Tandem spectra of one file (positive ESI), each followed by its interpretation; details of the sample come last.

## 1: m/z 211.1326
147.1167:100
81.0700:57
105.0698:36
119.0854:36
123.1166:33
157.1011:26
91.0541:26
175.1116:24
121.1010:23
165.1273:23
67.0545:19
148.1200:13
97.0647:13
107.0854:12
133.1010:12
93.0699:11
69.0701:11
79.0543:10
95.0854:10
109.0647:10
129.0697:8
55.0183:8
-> Tentatively the lipid FA 12:2;O2 (C12H20O4, [M+H-H2O]+). Estimated probability 0.51. Elutes at 3.4 min.
Assigned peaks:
- 55.0183 = C3H3O+ (loss of C9H16O2)
- 67.0545 = C5H7+ (loss of C7H12O3)
- 69.0701 = C5H9+ (loss of C7H10O3)
- 79.0543 = C6H7+ (loss of C6H12O3)
- 81.0700 = C6H9+ (loss of C6H10O3)
- 91.0541 = C7H7+ (loss of C5H12O3)
- 93.0699 = C7H9+ (loss of C5H10O3)
- 95.0854 = C7H11+ (loss of C5H8O3)
- 97.0647 = C6H9O+ (loss of C6H10O2)
- 105.0698 = C8H9+ (loss of C4H10O3)
- 107.0854 = C8H11+ (loss of C4H8O3)
- 109.0647 = C7H9O+ (loss of C5H10O2)
- 119.0854 = C9H11+ (loss of C3H8O3)
- 123.1166 = C9H15+ (loss of C3H4O3)
- 129.0697 = C10H9+ (loss of C2H10O3)
- 133.1010 = C10H13+ (loss of C2H6O3)
- 147.1167 = C11H15+ (loss of CH2O2 + H2O)
- 157.1011 = C12H13+ (loss of 3 H2O)
- 165.1273 = C11H17O+ (loss of CH2O2)
- 175.1116 = C12H15O+ (loss of 2 H2O)

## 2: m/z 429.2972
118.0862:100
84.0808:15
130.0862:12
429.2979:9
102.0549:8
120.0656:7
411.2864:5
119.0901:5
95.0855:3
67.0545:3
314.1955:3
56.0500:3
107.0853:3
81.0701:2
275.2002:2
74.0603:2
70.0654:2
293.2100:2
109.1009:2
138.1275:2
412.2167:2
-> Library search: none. Ranked ion formulas (unconfirmed): C22H41N2O6+ (89% of fragment height). By mass alone: 120.0656 C4H10NO3+, 118.0862 C5H12NO2+, 102.0549 C4H8NO2+, 84.0808 C5H10N+. Elutes at 3.3 min.

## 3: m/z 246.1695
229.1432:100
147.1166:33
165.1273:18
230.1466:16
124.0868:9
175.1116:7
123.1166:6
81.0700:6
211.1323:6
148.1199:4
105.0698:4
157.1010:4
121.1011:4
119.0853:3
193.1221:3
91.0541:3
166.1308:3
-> Likely the lipid FA 12:2;O2 (C12H20O4, [M+NH4]+). Estimated probability 0.71. Elutes at 3.5 min.
Assigned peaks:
- 81.0700 = C6H9+ (loss of C6H15NO4)
- 105.0698 = C8H9+ (loss of C4H15NO4)
- 123.1166 = C9H15+ (loss of C3H9NO4)
- 147.1166 = C11H15+ (loss of CH9NO4)
- 165.1273 = C11H17O+ (loss of CH7NO3)
- 175.1116 = C12H15O+ (loss of H9NO3)
- 211.1323 = C12H19O3+ (loss of H2O + NH3)
- 229.1432 = C12H21O4+ (loss of NH3)

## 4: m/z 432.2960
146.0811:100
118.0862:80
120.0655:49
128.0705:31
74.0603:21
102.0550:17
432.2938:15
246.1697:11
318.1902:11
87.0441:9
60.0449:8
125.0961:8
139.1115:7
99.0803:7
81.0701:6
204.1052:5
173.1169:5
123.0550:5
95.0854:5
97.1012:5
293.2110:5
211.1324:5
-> Best ion formula, uncertain: C22H42NO7+. A better scan would help confirm this. Estimated probability 0.62. Elutes at 3.4 min.
Assigned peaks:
- 60.0449 = C2H6NO+
- 74.0603 = C3H8NO+
- 81.0701 = C6H9+
- 87.0441 = C4H7O2+
- 95.0854 = C7H11+
- 97.1012 = C7H13+
- 99.0803 = C6H11O+
- 102.0550 = C4H8NO2+
- 118.0862 = C5H12NO2+
- 120.0655 = C4H10NO3+
- 125.0961 = C8H13O+
- 128.0705 = C6H10NO2+
- 139.1115 = C9H15O+
- 146.0811 = C6H12NO3+
- 173.1169 = C9H17O3+
- 211.1324 = C12H19O3+
- 246.1697 = C12H24NO4+ (loss of C10H18O3)
- 318.1902 = C15H28NO6+ (loss of C7H14O)
- 432.2938 = C22H42NO7+ precursor

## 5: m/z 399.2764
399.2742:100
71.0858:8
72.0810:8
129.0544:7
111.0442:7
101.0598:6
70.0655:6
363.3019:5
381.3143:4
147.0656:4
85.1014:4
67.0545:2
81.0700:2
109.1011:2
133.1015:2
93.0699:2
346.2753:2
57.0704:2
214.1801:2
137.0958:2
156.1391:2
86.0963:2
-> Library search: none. Ranked ion formulas (unconfirmed): C21H40N2O3P+ (84% of fragment height). Mass differences fit HCl to 363.3019. By mass alone: 156.1391 C9H18NO+, 133.1015 C10H13+, 109.1011 C8H13+, 93.0699 C7H9+, 86.0963 C5H12N+, 85.1014 C6H13+, 81.0700 C6H9+, 72.0810 C4H10N+, 71.0858 C5H11+, 70.0655 C4H8N+, 67.0545 C5H7+, 57.0704 C4H9+. Commonly read as 86.0963 (leucine or isoleucine immonium), 70.0655 (proline immonium), though other structures fit. Elutes at 3.5 min.

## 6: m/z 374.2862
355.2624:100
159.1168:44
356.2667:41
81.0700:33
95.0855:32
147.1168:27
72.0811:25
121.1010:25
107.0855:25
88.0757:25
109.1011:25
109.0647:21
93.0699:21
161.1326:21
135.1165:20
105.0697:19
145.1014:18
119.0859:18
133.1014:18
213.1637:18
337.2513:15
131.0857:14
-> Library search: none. No confident formula. By mass alone: 161.1326 C12H17+, 159.1168 C12H15+, 147.1168 C11H15+, 145.1014 C11H13+, 135.1165 C10H15+, 133.1014 C10H13+, 131.0857 C10H11+, 119.0859 C9H11+, 109.1011 C8H13+, 107.0855 C8H11+, 105.0697 C8H9+, 95.0855 C7H11+, 93.0699 C7H9+, 88.0757 C4H10NO+, 81.0700 C6H9+, 72.0811 C4H10N+. Elutes at 3.5 min.

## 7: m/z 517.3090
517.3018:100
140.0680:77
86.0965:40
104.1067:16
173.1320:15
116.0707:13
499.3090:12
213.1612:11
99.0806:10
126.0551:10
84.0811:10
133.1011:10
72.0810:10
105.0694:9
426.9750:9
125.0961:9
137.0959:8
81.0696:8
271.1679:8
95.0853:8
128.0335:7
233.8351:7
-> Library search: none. No confident formula. By mass alone: 173.1320 C13H17+, 133.1011 C10H13+, 128.0335 C5H6NO3+, 116.0707 C5H10NO2+, 105.0694 C8H9+, 104.1067 C5H14NO+, 95.0853 C7H11+, 86.0965 C5H12N+, 84.0811 C5H10N+, 81.0696 C6H9+, 72.0810 C4H10N+. Commonly read as 104.1067 (choline), 86.0965 (leucine or isoleucine immonium), though other structures fit. Elutes at 3.4 min.

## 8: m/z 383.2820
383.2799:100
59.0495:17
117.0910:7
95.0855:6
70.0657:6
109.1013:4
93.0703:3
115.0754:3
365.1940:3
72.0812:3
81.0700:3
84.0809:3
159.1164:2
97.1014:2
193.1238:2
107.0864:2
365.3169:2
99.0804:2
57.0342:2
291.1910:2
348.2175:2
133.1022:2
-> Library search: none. No confident formula. By mass alone: 159.1164 C12H15+, 109.1013 C8H13+, 107.0864 C8H11+, 97.1014 C7H13+, 95.0855 C7H11+, 93.0703 C7H9+, 84.0809 C5H10N+, 81.0700 C6H9+, 72.0812 C4H10N+, 70.0657 C4H8N+, 59.0495 C3H7O+, 57.0342 C3H5O+. Commonly read as 70.0657 (proline immonium), though other structures fit. Elutes at 3.4 min.

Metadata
Sample origin: Mus musculus
MS platform: Q Exactive
Strain: C57BL/6N
Material: feces
Method: C18 UHPLC, Q Exactive, positive mode
Study: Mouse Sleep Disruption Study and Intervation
